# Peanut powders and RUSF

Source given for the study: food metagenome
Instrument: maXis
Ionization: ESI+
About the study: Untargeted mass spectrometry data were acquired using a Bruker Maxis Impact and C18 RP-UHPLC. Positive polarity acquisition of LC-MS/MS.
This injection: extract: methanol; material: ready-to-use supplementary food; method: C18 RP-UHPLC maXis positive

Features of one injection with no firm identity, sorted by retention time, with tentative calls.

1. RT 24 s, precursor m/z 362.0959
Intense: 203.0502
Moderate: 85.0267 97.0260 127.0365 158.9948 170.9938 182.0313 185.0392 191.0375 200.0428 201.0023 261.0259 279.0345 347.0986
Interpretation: Precursor loses C6H10O5 to 200.0428, C6H12O6 to 182.0313. No formula scored well. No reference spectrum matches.

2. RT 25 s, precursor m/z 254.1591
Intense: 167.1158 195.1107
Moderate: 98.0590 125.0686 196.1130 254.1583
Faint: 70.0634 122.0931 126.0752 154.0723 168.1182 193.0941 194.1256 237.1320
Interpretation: [M+H]+ of C11H19N5O2; a weak lead is Verpacamide A, NC(N)=NCCCC1NC(=O)C2CCCN2C1=O or something close to it. Class: Carboxylic acids and derivatives.
Structure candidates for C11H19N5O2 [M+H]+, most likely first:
- Verpacamide A, NC(N)=NCCCC1NC(=O)C2CCCN2C1=O (0.68)
- other (0.32)
Peak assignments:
- 254.1583 C11H20N5O2+ (precursor)
- 195.1107 C10H15N2O2+ (CH5N3 lost)
- 167.1158 C9H15N2O+ (C2H5N3O lost)
- 125.0686 C6H9N2O+
- 98.0590 C5H8NO+

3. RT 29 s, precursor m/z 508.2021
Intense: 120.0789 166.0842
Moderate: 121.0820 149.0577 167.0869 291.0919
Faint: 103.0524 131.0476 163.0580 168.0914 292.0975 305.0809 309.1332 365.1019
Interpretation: Best ion formula, uncertain: C21H34NO13+. This ion alone may not settle the call.
Peak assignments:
- 166.0842 C9H12NO2+
- 149.0577 C9H9O2+
- 120.0789 C8H10N+
- 103.0524 C8H7+

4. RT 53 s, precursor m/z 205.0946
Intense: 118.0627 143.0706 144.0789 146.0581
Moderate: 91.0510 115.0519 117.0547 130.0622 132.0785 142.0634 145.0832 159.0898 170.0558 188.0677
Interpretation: [M+H]+ of C11H12N2O2, probably Tryptophan, NC(Cc1c[nH]c2ccccc12)C(=O)O. Class: Indoles and derivatives.
Structure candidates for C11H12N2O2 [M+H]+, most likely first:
- Tryptophan, NC(Cc1c[nH]c2ccccc12)C(=O)O (0.72)
- other (0.28)
Peak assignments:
- 188.0677 C11H10NO2+ (NH3 lost)
- 159.0898 C10H11N2+ tryptophan immonium
- 146.0581 C9H8NO+ (C2H5NO lost)
- 144.0789 C10H10N+ (CH3NO2 lost)
- 142.0634 C10H8N+ (CH5NO2 lost)
- 132.0785 C9H10N+ (C2H3NO2 lost)
- 130.0622 C9H8N+ indolylmethyl (quinolinium)
- 118.0627 C8H8N+ (C3H5NO2 lost)
- 115.0519 C9H7+ (C2H6N2O2 lost)

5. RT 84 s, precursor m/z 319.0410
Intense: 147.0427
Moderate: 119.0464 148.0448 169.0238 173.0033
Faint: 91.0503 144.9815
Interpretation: [M+Na]+ of C13H12O8, probably Coutaric acid, O=C(C=Cc1ccc(O)cc1)OC(C(=O)O)C(O)C(=O)O. Class: Cinnamic acids and derivatives.
Structure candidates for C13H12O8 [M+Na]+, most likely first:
- Coutaric acid, O=C(C=Cc1ccc(O)cc1)OC(C(=O)O)C(O)C(=O)O (0.74)
- O=C(C=Cc1ccc(O)cc1)OC(=O)C(O)C(O)C(=O)O (0.03)
- other (0.23)
Peak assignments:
- 173.0033 C4H6NaO6+
- 169.0238 C9H6NaO2+
- 147.0427 C9H7O2+ coumaroyl acylium

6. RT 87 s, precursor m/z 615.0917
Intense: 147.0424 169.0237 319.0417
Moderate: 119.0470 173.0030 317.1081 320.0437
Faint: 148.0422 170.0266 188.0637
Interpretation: Tentatively Coutaric acid, O=C(C=Cc1ccc(O)cc1)OC(C(=O)O)C(O)C(=O)O (C13H12O8, [2M+Na]+). This ion alone may not settle the call.
Peak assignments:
- 173.0030 C4H6NaO6+
- 169.0237 C9H6NaO2+
- 147.0424 C9H7O2+

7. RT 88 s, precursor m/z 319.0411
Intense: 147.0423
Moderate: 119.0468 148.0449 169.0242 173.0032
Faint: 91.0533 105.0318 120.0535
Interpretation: [M+Na]+ of C13H12O8, probably Coutaric acid, O=C(C=Cc1ccc(O)cc1)OC(C(=O)O)C(O)C(=O)O.
Structure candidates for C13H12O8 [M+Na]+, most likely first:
- Coutaric acid, O=C(C=Cc1ccc(O)cc1)OC(C(=O)O)C(O)C(=O)O (0.74)
- O=C(C=Cc1ccc(O)cc1)OC(=O)C(O)C(O)C(=O)O (0.03)
- other (0.23)
Peak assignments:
- 173.0032 C4H6NaO6+
- 169.0242 C9H6NaO2+
- 147.0423 C9H7O2+ coumaroyl acylium
- 91.0533 C7H7+ benzyl/tropylium

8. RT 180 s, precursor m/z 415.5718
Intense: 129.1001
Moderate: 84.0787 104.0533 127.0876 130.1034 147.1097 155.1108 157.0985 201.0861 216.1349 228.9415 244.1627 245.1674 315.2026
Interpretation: Small ions: 147.1097 C6H15N2O2+, 84.0787 C5H10N+. No formula scored well. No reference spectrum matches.

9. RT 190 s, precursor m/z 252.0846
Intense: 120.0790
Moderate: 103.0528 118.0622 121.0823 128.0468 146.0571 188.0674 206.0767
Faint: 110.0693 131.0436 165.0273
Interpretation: Tentatively n-carboxyacetyl-d-phenylalanine, O=C(O)CC(=O)NC(Cc1ccccc1)C(=O)O (C12H13NO5, [M+H]+).
Structure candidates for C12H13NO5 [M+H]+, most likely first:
- n-carboxyacetyl-d-phenylalanine, O=C(O)CC(=O)NC(Cc1ccccc1)C(=O)O (0.52)
- other (0.48)
Peak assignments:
- 188.0674 C11H10NO2+ (CH2O2 + H2O lost)
- 146.0571 C9H8NO+
- 128.0468 C9H6N+
- 120.0790 C8H10N+
- 118.0622 C8H8N+
- 103.0528 C8H7+

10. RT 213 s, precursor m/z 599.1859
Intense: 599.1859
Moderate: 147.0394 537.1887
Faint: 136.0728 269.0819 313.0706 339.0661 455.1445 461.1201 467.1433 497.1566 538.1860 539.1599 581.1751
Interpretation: Precursor loses C2H4O2 to 539.1599, C5H8O4 to 467.1433. Ranked ion formulas (unconfirmed): C29H31N2O12+ 0.19; C20H36N2NaO17+ 0.10. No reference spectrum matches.

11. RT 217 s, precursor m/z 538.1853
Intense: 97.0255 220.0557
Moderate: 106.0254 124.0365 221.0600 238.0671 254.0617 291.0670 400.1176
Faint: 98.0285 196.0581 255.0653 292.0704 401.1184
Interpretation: Likely formula C25H31NO12 ([M+H]+, ion C25H32NO12+). A better scan would help confirm this.
Structure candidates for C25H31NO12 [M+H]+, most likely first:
- O=C(OCC1(O)COC(OC2C(Oc3ccc(CCO)cc3)OC(CO)C(O)C2O)C1O)c1cccnc1 (0.45)
- O=C(OCC1(O)COC(OC2C(Oc3ccc(CCO)cc3)OC(CO)C(O)C2O)C1O)c1ccccn1 (0.07)
- other (0.48)
Peak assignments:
- 400.1176 C17H22NO10+
- 291.0670 C11H15O9+
- 254.0617 C11H12NO6+
- 238.0671 C11H12NO5+
- 124.0365 C6H6NO2+

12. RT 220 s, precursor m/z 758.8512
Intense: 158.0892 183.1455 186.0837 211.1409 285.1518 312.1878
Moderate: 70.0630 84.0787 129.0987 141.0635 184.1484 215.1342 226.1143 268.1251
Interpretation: Small ions: 84.0787 C5H10N+, 70.0630 C4H8N+. No formula scored well. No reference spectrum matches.

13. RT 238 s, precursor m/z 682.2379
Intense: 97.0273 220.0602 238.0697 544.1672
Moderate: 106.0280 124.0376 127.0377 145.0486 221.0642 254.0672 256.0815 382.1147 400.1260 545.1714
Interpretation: Likely formula C31H39NO16 ([M+H]+, ion C31H40NO16+).
Peak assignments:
- 382.1147 C10H24NO14+
- 256.0815 C11H14NO6+
- 238.0697 C11H12NO5+
- 220.0602 C11H10NO4+
- 145.0486 C6H9O4+
- 127.0377 C6H7O3+
- 124.0376 C6H6NO2+
- 106.0280 C6H4NO+
- 97.0273 C5H5O2+

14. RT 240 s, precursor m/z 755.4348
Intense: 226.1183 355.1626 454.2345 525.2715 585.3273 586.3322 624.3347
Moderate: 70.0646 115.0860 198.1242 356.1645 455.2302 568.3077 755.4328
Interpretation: Small ions: 115.0860 C5H11N2O+, 70.0646 C4H8N+. Ranked ion formulas (unconfirmed): C34H59N8O11+ 0.13. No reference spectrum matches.

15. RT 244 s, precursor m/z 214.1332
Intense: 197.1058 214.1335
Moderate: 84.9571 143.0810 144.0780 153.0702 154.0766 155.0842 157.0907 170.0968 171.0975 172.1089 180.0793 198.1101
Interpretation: Best ion formula, uncertain: C13H16N3+. This spectrum alone may not be enough to confirm it.
Peak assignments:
- 214.1335 C13H16N3+ (precursor)
- 197.1058 C13H13N2+ (NH3 lost)
- 172.1089 C12H14N+ (CH2N2 lost)
- 155.0842 C12H11+ (CH5N3 lost)
- 144.0780 C10H10N+ (C3H6N2 lost)

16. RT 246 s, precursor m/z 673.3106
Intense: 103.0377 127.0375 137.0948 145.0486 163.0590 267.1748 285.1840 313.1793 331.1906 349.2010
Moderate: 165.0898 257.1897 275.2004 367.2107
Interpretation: Likely formula C32H48O15 ([M+H]+, ion C32H49O15+).
Peak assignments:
- 367.2107 C20H31O6+
- 285.1840 C19H25O2+
- 275.2004 C18H27O2+
- 267.1748 C12H27O6+
- 257.1897 C18H25O+
- 165.0898 C10H13O2+
- 163.0590 C6H11O5+
- 145.0486 C6H9O4+
- 137.0948 C9H13O+
- 127.0375 C6H7O3+
- 103.0377 C4H7O3+

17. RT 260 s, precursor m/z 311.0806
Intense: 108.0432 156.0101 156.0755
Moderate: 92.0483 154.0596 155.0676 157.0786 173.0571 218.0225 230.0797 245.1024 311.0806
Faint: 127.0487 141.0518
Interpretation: [M+H]+ of C12H14N4O4S, probably Sulfadimethoxine, COc1cc(NS(=O)(=O)c2ccc(N)cc2)nc(OC)n1.
Structure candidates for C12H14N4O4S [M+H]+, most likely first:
- Sulfadimethoxine, COc1cc(NS(=O)(=O)c2ccc(N)cc2)nc(OC)n1 (0.79)
- sulphamoprine, COc1cc(OC)nc(NS(=O)(=O)c2ccc(N)cc2)n1 (0.09)
- Sulfadoxine, COc1ncnc(NS(=O)(=O)c2ccc(N)cc2)c1OC (0.05)
- other (0.07)
Peak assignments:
- 311.0806 C12H15N4O4S+ (precursor)
- 245.1024 C12H13N4O2+ (H2O2S lost)
- 156.0755 C6H10N3O2+
- 156.0101 C6H6NO2S+
- 155.0676 C8H11O3+
- 154.0596 C6H8N3O2+
- 127.0487 C5H7N2O2+
- 108.0432 C6H6NO+
- 92.0483 C6H6N+

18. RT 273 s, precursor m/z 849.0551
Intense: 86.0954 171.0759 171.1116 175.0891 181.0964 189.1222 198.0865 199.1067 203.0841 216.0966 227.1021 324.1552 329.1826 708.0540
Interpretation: Small ions: 86.0954 C5H12N+. No formula scored well. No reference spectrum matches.

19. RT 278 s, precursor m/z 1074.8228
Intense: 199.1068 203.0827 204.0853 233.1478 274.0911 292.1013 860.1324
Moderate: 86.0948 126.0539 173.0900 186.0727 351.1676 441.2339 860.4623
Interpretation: Small ions: 86.0948 C5H12N+. No formula scored well. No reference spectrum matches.

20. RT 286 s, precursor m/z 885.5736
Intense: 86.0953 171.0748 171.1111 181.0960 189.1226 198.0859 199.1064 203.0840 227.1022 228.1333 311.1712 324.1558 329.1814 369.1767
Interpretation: Small ions: 86.0953 C5H12N+. No formula scored well. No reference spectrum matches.

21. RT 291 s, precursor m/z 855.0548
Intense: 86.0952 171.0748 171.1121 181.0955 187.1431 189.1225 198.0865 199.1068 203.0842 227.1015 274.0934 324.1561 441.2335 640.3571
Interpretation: Small ions: 86.0952 C5H12N+. No formula scored well. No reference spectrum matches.

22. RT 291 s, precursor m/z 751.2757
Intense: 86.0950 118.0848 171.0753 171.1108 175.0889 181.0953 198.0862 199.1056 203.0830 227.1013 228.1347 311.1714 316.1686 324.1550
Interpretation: Small ions: 118.0848 C5H12NO2+, 86.0950 C5H12N+. No formula scored well. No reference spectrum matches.

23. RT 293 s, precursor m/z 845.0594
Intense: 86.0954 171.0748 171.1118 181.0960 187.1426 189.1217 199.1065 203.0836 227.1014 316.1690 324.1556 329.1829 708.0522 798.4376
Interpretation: Small ions: 86.0954 C5H12N+. No formula scored well. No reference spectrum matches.

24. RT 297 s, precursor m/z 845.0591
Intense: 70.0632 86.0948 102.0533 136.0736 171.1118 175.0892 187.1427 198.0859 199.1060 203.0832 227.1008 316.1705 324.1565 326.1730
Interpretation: Small ions: 102.0533 C4H8NO2+, 86.0948 C5H12N+, 70.0632 C4H8N+. No formula scored well. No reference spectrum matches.

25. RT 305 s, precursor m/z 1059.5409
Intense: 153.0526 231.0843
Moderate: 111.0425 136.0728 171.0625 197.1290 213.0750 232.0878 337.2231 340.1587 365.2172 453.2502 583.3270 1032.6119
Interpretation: Likely formula C52H82O22 ([M+H]+, ion C52H83O22+). A better scan would help confirm this.
Peak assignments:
- 583.3270 C27H51O13+
- 453.2502 C35H33+
- 231.0843 C10H15O6+
- 213.0750 C10H13O5+
- 197.1290 C15H17+
- 171.0625 C8H11O4+
- 153.0526 C8H9O3+
- 111.0425 C6H7O2+

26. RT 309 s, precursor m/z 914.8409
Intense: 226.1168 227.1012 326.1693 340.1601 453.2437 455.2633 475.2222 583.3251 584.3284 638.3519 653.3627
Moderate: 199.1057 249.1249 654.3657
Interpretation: No formula scored well. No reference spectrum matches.

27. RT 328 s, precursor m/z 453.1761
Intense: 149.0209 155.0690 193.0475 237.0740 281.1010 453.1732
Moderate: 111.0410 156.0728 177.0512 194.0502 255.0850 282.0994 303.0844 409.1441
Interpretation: [M+H]+ of C22H28O10; a weak lead is O=C1CCCCC(=O)OCCOCCOC(=O)c2cccc(c2)C(=O)OCCOCCO1 or something close to it.
Structure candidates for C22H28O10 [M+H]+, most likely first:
- O=C1CCCCC(=O)OCCOCCOC(=O)c2ccccc2C(=O)OCCOCCO1 (0.30)
- O=C1CCCCC(=O)OCCOCCOC(=O)c2cccc(c2)C(=O)OCCOCCO1 (0.23)
- O=C1CCCCC(=O)OCCOCCOC(=O)c2ccc(cc2)C(=O)OCCOCCO1 (in silico) (0.03)
- other (0.44)
Peak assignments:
- 453.1732 C22H29O10+ (precursor)
- 409.1441 C20H25O9+ (C2H4O lost)
- 303.0844 C16H15O6+
- 281.1010 C14H17O6+
- 255.0850 C12H15O6+
- 237.0740 C12H13O5+
- 193.0475 C10H9O4+
- 177.0512 C10H9O3+
- 155.0690 C8H11O3+
- 149.0209 C8H5O3+

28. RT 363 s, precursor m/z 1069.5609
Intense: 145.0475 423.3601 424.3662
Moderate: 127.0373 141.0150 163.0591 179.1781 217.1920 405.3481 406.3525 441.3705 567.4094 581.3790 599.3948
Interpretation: [M+H]+ of C54H84O21; a weak lead is Soyasaponin bg, CC1=C(O)C(=O)CC(OC2CC(C)(C)CC3C4=CCC5C6(C)CCC(OC7OC(C(=O)O)C(O)C(O)C7OC7OC(CO)C(O)C(O)C7OC7OC(C)C(O)C(O)C7O)C(C)(CO)C6CCC5(C)C4(C)CCC23C)O1 or something close to it.
Structure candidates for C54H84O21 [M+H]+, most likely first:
- Soyasaponin bg, CC1=C(O)C(=O)CC(OC2CC(C)(C)CC3C4=CCC5C6(C)CCC(OC7OC(C(=O)O)C(O)C(O)C7OC7OC(CO)C(O)C(O)C7OC7OC(C)C(O)C(O)C7O)C(C)(CO)C6CCC5(C)C4(C)CCC23C)O1 (0.69)
- other (0.31)
Peak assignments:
- 599.3948 C29H59O12+
- 441.3705 C30H49O2+
- 423.3601 C30H47O+
- 405.3481 C30H45+
- 217.1920 C16H25+
- 179.1781 C13H23+
- 163.0591 C6H11O5+
- 145.0475 C6H9O4+
- 127.0373 C6H7O3+

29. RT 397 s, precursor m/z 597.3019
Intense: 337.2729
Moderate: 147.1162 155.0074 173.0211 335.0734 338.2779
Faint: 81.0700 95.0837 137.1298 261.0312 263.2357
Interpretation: A weak lead: LPI 18:2, C27H49O12P, [M+H]+.
Peak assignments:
- 337.2729 C21H37O3+
- 335.0734 C9H20O11P+
- 263.2357 C18H31O+
- 155.0074 C3H8O5P+
- 147.1162 C11H15+
- 95.0837 C7H11+
- 81.0700 C6H9+
